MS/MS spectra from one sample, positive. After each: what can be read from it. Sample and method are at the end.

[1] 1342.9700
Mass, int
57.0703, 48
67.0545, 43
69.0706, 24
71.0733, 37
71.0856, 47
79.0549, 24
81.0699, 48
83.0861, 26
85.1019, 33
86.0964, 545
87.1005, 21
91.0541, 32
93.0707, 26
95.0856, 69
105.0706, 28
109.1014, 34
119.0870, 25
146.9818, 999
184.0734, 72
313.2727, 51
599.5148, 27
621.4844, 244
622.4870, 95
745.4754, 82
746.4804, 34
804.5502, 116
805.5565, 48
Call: Low-mass fragments fit 95.0856 C7H11+, 86.0964 C5H12N+. Formula: undetermined. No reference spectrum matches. RT 5.7 min.

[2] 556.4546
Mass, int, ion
55.0546, 400, C4H7+
57.0702, 476, C4H9+
67.0545, 446, C5H7+
69.0701, 744, C5H9+
71.0857, 363, C5H11+
81.0699, 696, C6H9+
83.0855, 729, C6H11+
95.0854, 943, C7H11+
97.1011, 999, C7H13+
101.0596, 774, C5H9O2+
107.0854, 318, C8H11+
109.1012, 628, C8H13+
111.0440, 762, C6H7O2+
111.1167, 431, C8H15+
119.0856, 320, C9H11+
121.1011, 419, C9H13+
123.1166, 340, C9H15+
129.0545, 717, C6H9O3+
133.1011, 435, C10H13+
147.0650, 354, C6H11O4+
189.1633, 335, C14H21+
223.1688, 459, C14H23O2+
263.2365, 433, C18H31O+
299.2568, 460, C18H35O3+
343.2629, 320, 
391.3558, 333, C26H47O2+
503.4094, 472, C32H55O4+
521.4196, 493, C32H57O5+
Call: C32H62NO6+; most likely C32H58O6 as [M+NH4]+. No structure assigned. Likely class: Fatty Acyls. A better scan would help confirm this. RT 5.7 min.

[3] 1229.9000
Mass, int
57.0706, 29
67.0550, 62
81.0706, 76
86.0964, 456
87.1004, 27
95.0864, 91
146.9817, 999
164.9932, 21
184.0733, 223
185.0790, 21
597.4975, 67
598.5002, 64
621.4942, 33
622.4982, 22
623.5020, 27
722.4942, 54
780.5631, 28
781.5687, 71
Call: Low-mass fragments fit 95.0864 C7H11+, 86.0964 C5H12N+, 81.0706 C6H9+, 67.0550 C5H7+. Formula: undetermined. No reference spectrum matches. RT 5.7 min.

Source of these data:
Sample origin: Homo sapiens
MS platform: Q Exactive
Preparation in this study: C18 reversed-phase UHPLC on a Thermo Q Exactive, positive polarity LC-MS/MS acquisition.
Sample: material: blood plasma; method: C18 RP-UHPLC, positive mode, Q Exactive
Dataset: ONR HumanStudy
